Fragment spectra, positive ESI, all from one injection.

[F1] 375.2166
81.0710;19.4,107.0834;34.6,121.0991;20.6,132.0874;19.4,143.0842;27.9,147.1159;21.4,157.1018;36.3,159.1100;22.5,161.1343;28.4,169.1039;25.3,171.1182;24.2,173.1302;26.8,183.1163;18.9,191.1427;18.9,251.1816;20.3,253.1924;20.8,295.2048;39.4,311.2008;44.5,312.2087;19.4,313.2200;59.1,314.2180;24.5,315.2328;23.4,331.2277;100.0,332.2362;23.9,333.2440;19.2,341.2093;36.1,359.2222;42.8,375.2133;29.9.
Likely formula C22H30O5 ([M+H]+, ion C22H31O5+). tR 2.9 min.

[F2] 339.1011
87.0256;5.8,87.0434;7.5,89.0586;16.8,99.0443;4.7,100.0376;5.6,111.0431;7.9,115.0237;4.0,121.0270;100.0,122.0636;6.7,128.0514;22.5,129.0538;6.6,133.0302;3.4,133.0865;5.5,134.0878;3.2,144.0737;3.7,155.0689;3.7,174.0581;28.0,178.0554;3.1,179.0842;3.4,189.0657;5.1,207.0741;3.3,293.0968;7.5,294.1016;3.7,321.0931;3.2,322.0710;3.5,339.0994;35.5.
Likely formula C15H18N2O5S ([M+H]+, ion C15H19N2O5S+). This scan alone may not settle the call. tR 2.6 min.
Ranked candidates for C15H18N2O5S [M+H]+: CC1(C)SC(CNC(=O)C(=O)c2ccc(O)cc2)NC1C(=O)O (in silico) 0.10; CC1(C)SC(C(C=O)NC(=O)c2ccccc2O)NC1C(=O)O (in silico) 0.04; something else 0.86
Annotated peaks: 339.0994: C15H19N2O5S+ (precursor); 189.0657: C10H9N2O2+ (loss of C5H10O3S); 174.0581: C7H12NO2S+ (loss of C8H7NO3); 133.0865: C6H13O3+; 128.0514: C6H10NS+; 122.0636: C4H12NOS+; 121.0270: C7H5O2+; 111.0431: C6H7O2+; 99.0443: C5H7O2+; 89.0586: C4H9O2+; 87.0434: C4H7O2+; 87.0256: C4H7S+

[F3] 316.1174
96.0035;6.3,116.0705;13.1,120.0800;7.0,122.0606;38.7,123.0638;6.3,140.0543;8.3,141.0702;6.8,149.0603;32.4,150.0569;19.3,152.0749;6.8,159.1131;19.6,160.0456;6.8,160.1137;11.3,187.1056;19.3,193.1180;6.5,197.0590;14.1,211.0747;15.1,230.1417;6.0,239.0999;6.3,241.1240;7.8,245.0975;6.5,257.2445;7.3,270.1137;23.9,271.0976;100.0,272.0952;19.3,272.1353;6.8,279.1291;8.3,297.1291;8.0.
Likely formula C17H17NO5 ([M+H]+, ion C17H18NO5+). tR 2.2 min.

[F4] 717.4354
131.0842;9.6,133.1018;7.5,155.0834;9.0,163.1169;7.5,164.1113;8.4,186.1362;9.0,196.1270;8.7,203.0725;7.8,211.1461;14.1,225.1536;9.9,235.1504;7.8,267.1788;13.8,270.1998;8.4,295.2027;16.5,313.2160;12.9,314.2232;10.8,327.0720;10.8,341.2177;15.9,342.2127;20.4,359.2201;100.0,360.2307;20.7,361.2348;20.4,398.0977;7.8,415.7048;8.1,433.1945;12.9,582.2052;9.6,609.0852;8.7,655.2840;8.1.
Best ion formula, uncertain: C44H61O8+. This ion alone may not settle the call. tR 3.3 min.
Annotated peaks: 361.2348: C22H33O4+; 360.2307: C22H32O4+•; 359.2201: C22H31O4+; 341.2177: C15H33O8+; 314.2232: C21H30O2+•; 313.2160: C21H29O2+; 267.1788: C12H27O6+; 133.1018: C10H13+; 131.0842: C10H11+

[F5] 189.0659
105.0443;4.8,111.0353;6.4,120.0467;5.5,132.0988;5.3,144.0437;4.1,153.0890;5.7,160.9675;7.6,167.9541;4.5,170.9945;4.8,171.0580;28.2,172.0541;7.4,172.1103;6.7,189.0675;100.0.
Losses from the precursor: HCl to 153.0890, CH3NO to 144.0437. Fragments with one fitting formula: 105.0443 C6H5N2+. tR 1.6 min.

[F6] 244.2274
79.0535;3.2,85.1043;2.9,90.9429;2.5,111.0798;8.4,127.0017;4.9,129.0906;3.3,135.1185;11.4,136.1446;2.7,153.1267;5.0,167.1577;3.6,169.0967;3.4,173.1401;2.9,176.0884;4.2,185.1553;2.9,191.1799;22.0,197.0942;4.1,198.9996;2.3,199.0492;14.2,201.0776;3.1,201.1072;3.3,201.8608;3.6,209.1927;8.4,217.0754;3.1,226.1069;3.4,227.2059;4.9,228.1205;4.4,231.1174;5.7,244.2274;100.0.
Best ion formula, uncertain: C14H30NO2+. tR 3.0 min.

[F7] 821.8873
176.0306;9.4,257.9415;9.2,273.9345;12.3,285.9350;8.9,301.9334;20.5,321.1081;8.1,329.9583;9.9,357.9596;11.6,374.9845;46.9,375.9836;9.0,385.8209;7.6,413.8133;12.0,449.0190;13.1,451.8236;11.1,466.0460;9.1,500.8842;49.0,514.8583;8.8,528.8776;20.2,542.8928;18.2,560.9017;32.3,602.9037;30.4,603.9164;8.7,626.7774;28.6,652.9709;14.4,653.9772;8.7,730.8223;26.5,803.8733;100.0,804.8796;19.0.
Losses from the precursor: H2O to 803.8733, C3H9NO2 to 730.8223. tR 0.5 min.

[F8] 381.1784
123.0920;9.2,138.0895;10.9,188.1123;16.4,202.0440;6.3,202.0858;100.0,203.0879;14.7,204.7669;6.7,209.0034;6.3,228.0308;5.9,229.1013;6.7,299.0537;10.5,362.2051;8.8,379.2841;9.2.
Best ion formula, uncertain: C22H25N2O4+. This scan alone may not settle the call. tR 1.7 min.
Annotated peaks: 229.1013: C18H13+ (loss of C4H12N2O4); 202.0858: C12H12NO2+ (loss of C10H13NO2); 123.0920: C7H11N2+

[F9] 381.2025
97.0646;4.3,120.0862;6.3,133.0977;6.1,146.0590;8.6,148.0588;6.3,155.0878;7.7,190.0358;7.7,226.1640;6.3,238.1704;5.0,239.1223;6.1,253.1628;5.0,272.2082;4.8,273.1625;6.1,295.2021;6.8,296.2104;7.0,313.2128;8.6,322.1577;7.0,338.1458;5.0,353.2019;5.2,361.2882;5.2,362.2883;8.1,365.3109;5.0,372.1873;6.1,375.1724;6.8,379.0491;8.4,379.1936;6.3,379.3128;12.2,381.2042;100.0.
The ion is C22H30NaO4+. This ion alone may not settle the call. tR 3.3 min.

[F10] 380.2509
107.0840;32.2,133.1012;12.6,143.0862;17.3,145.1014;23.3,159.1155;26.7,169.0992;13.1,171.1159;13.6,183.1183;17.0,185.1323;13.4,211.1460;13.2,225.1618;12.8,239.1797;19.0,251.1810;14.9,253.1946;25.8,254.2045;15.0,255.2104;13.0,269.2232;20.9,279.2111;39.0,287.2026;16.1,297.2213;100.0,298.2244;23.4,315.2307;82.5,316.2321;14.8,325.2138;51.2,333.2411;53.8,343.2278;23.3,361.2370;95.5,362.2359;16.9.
Likely formula C22H34O5 ([M+H]+, ion C22H35O5+). The selected precursor is its M+1 isotope peak. tR 2.9 min.

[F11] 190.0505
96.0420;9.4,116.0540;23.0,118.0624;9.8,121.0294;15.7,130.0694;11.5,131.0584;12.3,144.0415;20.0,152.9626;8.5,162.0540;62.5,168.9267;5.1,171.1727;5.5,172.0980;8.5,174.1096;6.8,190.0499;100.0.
Likely formula C10H7NO3 ([M+H]+, ion C10H8NO3+). tR 1.3 min.

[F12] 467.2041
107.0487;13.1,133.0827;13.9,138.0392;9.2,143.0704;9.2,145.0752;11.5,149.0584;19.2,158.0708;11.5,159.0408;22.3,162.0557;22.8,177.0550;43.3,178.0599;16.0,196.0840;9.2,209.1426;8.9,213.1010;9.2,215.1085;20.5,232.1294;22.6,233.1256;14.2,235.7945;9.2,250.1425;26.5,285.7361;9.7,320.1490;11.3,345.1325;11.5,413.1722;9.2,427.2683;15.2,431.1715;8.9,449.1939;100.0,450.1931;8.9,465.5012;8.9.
Losses from the precursor: H2O to 449.1939. Fragments with one fitting formula: 145.0752 C9H9N2+, 143.0704 C7H11O3+. tR 3.0 min.

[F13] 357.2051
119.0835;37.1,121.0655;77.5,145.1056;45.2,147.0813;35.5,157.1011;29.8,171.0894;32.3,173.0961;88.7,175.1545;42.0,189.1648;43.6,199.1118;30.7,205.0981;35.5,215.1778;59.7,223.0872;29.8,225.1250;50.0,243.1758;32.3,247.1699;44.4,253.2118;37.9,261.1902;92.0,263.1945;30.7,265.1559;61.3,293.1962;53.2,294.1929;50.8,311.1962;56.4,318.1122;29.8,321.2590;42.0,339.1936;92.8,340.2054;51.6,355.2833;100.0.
Best ion formula, uncertain: C22H29O4+. This scan alone may not settle the call. tR 3.2 min.

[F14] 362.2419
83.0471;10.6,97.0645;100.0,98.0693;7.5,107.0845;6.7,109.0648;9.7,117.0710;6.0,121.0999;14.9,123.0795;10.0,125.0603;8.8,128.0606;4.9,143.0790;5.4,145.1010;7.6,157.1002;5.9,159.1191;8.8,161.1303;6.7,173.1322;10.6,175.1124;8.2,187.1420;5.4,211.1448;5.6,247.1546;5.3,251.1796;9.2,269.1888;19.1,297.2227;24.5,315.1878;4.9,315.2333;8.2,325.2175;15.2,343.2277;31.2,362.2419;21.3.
Fragments with one fitting formula: 173.1322 C13H17+, 157.1002 C12H13+, 145.1010 C11H13+, 125.0603 C7H9O2+, 109.0648 C7H9O+, 107.0845 C8H11+. tR 3.2 min.

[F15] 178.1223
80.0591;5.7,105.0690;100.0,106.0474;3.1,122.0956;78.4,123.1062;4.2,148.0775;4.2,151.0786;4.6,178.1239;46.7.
[M+H]+ of C11H15NO, probably N-Phenethylpropionamide, CCC(=O)NCCc1ccccc1. tR 2.9 min.
Ranked candidates for C11H15NO [M+H]+: N-Phenethylpropionamide, CCC(=O)NCCc1ccccc1 0.77; something else 0.23
Annotated peaks: 178.1239: C11H16NO+ (precursor); 122.0956: C8H12N+ from *NCCc1ccccc1; 105.0690: C8H9+ from *CCc1ccccc1

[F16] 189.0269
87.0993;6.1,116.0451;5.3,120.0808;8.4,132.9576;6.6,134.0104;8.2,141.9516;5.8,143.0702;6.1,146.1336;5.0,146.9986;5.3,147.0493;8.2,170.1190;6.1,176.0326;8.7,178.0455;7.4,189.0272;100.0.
The ion is C7H6N2NaO3+. This ion alone may not settle the call. tR 0.8 min.

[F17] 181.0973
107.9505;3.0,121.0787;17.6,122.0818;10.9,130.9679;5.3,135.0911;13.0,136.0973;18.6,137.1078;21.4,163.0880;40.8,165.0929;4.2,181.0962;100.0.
Best ion formula, uncertain: C9H13N2O2+. tR 2.2 min.

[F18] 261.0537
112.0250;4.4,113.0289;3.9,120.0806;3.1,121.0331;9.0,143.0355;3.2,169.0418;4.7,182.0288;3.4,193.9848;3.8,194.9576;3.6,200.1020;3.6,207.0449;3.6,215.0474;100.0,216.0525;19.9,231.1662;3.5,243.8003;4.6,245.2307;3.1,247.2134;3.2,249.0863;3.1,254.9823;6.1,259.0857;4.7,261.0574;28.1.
Likely formula C9H12N2O5S ([M+H]+, ion C9H13N2O5S+). tR 1.2 min.
Ranked candidates for C9H12N2O5S [M+H]+: CC1(C)SC2C(C(=O)O)NC(=O)N2C1C(=O)O 0.31; O=C(O)Cc1cc(=O)n(C2CCS(=O)(=O)C2)[nH]1 0.05; something else 0.64
Annotated peaks: 215.0474: C8H11N2O3S+ (loss of CH2O2); 169.0418: C7H9N2OS+ (loss of C2H4O4)

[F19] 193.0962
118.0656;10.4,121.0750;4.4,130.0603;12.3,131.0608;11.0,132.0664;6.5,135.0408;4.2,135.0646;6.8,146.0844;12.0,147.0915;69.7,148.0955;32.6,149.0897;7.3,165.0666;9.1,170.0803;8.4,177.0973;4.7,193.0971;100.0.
Likely formula C10H12N2O2 ([M+H]+, ion C10H13N2O2+). This scan alone may not settle the call. tR 2.3 min.
Annotated peaks: 193.0971: C10H13N2O2+ (precursor); 147.0915: C9H11N2+ (loss of CH2O2); 146.0844: C9H10N2+•; 131.0608: C8H7N2+ (loss of C2H6O2); 121.0750: C7H9N2+ (loss of C3H4O2); 118.0656: C8H8N+ (loss of C2H5NO2)

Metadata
Source: Homo sapiens
MS platform: maXis
Extract: methanol-water (1:1)
Method: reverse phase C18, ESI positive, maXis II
Clinical group: healthy
Material: feces
Project: twin study
